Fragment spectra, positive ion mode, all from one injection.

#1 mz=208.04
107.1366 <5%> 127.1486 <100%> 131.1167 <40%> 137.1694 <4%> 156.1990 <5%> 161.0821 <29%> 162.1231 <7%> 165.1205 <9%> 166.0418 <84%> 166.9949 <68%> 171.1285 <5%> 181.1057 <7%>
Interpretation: Reads as inorganic or metal-containing ion. This scan alone may not settle the call. tR 22.6 min.

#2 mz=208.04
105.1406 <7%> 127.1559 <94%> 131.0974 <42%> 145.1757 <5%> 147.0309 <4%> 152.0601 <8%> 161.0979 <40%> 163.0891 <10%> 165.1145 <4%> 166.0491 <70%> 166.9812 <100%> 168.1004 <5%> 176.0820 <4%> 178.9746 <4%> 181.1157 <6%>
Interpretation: Reads as inorganic or metal-containing ion. This scan alone may not settle the call. tR 22.6 min.

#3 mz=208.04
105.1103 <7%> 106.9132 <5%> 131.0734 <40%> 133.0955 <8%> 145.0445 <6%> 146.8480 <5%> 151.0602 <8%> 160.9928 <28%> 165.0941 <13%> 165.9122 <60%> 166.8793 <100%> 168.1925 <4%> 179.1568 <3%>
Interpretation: Reads as inorganic or metal-containing ion. This scan alone may not settle the call. tR 22.7 min.

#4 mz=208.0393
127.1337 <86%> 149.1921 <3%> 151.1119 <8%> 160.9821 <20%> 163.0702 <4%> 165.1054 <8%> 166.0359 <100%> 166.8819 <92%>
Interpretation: Reads as inorganic or metal-containing ion. This scan alone may not settle the call. tR 22.8 min.

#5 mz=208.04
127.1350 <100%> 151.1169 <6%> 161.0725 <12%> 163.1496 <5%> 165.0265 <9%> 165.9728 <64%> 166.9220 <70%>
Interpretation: Reads as inorganic or metal-containing ion. This scan alone may not settle the call. tR 22.9 min.

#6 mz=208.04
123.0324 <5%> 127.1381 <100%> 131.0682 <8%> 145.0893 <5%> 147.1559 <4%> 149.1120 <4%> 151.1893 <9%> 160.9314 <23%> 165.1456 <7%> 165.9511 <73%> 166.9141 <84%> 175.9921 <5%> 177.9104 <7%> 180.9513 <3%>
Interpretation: Reads as inorganic or metal-containing ion. tR 22.9 min.

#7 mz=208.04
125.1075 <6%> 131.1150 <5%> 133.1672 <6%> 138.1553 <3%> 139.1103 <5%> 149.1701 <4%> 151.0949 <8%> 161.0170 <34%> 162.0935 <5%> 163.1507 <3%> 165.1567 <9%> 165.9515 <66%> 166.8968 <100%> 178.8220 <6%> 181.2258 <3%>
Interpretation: Reads as inorganic or metal-containing ion. This scan alone may not settle the call. tR 22.9 min.

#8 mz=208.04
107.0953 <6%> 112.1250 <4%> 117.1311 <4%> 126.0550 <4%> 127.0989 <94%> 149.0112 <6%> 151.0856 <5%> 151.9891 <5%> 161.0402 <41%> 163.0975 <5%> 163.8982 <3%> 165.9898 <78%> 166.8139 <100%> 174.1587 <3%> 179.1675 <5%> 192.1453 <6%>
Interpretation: Reads as inorganic or metal-containing ion. This scan alone may not settle the call. tR 22.9 min.

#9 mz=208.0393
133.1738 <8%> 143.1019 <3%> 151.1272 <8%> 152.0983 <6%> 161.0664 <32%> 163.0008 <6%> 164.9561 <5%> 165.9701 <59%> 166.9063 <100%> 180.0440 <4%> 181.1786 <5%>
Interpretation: Reads as inorganic or metal-containing ion. This scan alone may not settle the call. tR 23.0 min.

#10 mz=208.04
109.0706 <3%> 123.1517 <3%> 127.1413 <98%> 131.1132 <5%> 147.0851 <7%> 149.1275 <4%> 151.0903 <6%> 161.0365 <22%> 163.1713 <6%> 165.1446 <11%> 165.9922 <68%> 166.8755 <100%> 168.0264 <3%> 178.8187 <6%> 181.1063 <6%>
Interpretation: Reads as inorganic or metal-containing ion. This scan alone may not settle the call. tR 23.0 min.

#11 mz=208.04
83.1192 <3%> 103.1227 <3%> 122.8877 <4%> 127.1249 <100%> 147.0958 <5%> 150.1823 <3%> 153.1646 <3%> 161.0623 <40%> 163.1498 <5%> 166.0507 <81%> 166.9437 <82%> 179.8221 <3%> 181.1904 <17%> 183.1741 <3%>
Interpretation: Reads as inorganic or metal-containing ion. This scan alone may not settle the call. tR 23.0 min.

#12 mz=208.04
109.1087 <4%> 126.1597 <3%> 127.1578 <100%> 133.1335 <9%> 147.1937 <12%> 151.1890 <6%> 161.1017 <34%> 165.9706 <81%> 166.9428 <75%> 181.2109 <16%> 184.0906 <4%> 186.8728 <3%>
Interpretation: Reads as inorganic or metal-containing ion. This scan alone may not settle the call. tR 23.0 min.

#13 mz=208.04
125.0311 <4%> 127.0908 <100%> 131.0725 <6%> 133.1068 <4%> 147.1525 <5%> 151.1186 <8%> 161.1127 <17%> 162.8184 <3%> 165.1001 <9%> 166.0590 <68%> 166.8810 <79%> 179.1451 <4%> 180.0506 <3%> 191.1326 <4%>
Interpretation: Reads as inorganic or metal-containing ion. This scan alone may not settle the call. tR 23.0 min.

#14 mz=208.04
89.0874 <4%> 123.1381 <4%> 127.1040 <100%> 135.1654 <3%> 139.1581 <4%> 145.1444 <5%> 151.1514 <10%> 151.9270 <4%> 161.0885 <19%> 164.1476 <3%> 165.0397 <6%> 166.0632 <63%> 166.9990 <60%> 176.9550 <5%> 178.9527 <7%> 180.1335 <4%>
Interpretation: Reads as inorganic or metal-containing ion. This scan alone may not settle the call. tR 23.2 min.

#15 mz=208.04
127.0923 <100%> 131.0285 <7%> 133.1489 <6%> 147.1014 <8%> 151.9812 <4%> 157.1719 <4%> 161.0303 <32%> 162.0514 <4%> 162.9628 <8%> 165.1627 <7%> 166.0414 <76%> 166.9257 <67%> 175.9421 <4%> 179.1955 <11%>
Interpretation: Reads as inorganic or metal-containing ion. This scan alone may not settle the call. tR 23.2 min.

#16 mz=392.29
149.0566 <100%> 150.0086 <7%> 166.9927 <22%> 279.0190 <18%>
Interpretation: Reads as siloxane background ion. This scan alone may not settle the call. tR 23.2 min.

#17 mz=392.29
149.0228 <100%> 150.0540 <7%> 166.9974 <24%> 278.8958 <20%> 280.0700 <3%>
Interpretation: Reads as siloxane background ion. This scan alone may not settle the call. tR 23.2 min.

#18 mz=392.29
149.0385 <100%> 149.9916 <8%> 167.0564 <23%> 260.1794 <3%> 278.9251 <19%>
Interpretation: Reads as siloxane background ion. This scan alone may not settle the call. tR 23.3 min.

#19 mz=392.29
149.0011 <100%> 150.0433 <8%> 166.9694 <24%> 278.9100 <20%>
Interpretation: Reads as siloxane background ion. This scan alone may not settle the call. tR 23.3 min.

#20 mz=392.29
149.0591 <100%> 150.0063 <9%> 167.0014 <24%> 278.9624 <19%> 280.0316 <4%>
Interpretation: Reads as siloxane background ion. This scan alone may not settle the call. tR 23.3 min.

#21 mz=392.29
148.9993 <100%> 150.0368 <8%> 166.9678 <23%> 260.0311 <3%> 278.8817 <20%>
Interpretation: Reads as siloxane background ion. This scan alone may not settle the call. tR 23.3 min.

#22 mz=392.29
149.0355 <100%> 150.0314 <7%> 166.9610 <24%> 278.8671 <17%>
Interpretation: Reads as siloxane background ion. This scan alone may not settle the call. tR 23.4 min.

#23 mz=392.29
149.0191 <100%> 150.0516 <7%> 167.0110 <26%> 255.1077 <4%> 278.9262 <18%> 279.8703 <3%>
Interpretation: Reads as siloxane background ion. This scan alone may not settle the call. tR 23.4 min.

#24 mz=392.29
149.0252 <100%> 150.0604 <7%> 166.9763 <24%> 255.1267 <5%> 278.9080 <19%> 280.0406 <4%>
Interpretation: Reads as siloxane background ion. This scan alone may not settle the call. tR 23.4 min.

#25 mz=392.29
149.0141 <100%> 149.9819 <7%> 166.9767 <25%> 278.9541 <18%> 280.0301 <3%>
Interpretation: Reads as siloxane background ion. This scan alone may not settle the call. tR 23.5 min.

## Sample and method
Source: Thalassiosira pseudonana
MS platform: Thermo Scientific LTQ FT Ultra
Preparation in this study: Extracts reconstituted in 90:10 water:acetonitrile; reverse-phase Synergi Fusion-RP column; LTQ FT Ultra, ESI positive, m/z 100-1000.
Study design: The study characterizes dissolved organic matter produced by the diatom Thalassiosira pseudonana using untargeted metabolomics. It profiles both intracellular (endo) and extracellular (exo) metabolites.
Method: reverse phase LC, LTQ FT Ultra, ESI positive
Extract: 90:10 water:acetonitrile
Title: MetaboLights MTBLS144 - GNPS Dissolved organic matter produced by Thalassiosira pseudonana
Repository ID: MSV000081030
